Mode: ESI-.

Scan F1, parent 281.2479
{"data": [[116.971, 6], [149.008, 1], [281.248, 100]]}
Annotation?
The ion is C18H33O2-. A better scan would help confirm this. RT = 8.6 min Collision energy 30.

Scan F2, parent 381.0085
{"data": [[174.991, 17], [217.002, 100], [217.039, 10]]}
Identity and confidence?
Ranked ion formulas (unconfirmed): C10H14N4O6PS2- (score 0.14, explains 87%). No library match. RT = 8.6 min Collision energy 30.

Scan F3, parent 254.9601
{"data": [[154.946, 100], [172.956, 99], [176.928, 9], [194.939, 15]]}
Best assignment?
Reads as inorganic or metal-containing ion. The spectrum may be mixed. RT = 8.6 min Collision energy 30.

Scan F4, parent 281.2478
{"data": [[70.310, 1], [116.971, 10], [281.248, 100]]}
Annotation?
The ion is C18H33O2-. A better scan would help confirm this. RT = 9.1 min Collision energy 30.

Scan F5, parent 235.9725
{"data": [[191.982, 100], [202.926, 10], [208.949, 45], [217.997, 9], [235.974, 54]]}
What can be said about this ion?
Reads as inorganic or metal-containing ion. RT = 9.6 min Collision energy 30.

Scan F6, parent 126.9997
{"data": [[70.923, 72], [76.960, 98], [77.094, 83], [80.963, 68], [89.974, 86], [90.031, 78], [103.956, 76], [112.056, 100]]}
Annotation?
Reads as inorganic or metal-containing ion. RT = 9.8 min Collision energy 30.

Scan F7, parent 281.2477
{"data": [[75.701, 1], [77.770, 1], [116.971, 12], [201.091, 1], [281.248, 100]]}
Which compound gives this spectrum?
Ion formula probably C18H33O2-. A better scan would help confirm this. RT = 9.8 min Collision energy 30.

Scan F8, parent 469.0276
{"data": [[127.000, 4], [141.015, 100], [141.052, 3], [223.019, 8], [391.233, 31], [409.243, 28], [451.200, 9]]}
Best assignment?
Likely salt cluster ion: C12H18O12Na5-. RT = 10.3 min Collision energy 30.

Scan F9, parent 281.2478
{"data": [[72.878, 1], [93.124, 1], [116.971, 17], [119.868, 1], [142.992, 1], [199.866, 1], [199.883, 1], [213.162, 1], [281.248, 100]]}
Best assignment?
Ion formula probably C18H33O2-. RT = 10.5 min Collision energy 30.

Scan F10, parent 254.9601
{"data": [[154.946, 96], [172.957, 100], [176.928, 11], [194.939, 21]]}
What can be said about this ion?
Reads as inorganic or metal-containing ion. The spectrum may be mixed. RT = 10.7 min Collision energy 30.

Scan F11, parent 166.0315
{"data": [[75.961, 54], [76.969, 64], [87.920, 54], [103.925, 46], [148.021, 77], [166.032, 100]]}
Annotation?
Reads as inorganic or metal-containing ion. RT = 10.9 min Collision energy 30.

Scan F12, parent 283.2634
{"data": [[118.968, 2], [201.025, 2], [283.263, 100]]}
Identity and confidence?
Ion formula probably C18H35O2-. RT = 11.1 min Collision energy 30.

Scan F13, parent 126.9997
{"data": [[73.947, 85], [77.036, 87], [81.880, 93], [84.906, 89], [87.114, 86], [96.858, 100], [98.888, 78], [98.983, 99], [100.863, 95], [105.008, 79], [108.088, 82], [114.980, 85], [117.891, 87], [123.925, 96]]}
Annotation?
Reads as inorganic or metal-containing ion. RT = 11.6 min Collision energy 30.

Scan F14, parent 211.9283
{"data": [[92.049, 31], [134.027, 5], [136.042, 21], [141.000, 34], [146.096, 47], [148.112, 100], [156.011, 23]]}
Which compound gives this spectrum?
No confident formula. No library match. The spectrum may be mixed. RT = 12.5 min Collision energy 30.

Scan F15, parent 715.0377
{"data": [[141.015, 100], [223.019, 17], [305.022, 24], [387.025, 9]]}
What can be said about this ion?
Likely salt cluster ion: C18H27O18Na8-. RT = 12.7 min Collision energy 30.

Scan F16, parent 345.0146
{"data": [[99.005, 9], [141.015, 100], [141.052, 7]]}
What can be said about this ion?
Likely salt cluster ion: C8H13O9Na4-. RT = 12.7 min Collision energy 30.

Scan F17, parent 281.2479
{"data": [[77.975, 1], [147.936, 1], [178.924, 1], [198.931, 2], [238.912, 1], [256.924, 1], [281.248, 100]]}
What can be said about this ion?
Ion formula probably C18H33O2-. RT = 12.9 min Collision energy 30.

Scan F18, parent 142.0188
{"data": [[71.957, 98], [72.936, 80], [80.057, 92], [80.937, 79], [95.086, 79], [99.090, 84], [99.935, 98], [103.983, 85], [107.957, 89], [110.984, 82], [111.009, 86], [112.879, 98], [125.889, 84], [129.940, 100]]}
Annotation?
Reads as inorganic or metal-containing ion. RT = 13.0 min Collision energy 30.

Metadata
MS platform: Thermo Q Exactive Plus Orbitrap
This injection: run type: pooled QC; method: CSH, negative mode; material: Jejunum
Data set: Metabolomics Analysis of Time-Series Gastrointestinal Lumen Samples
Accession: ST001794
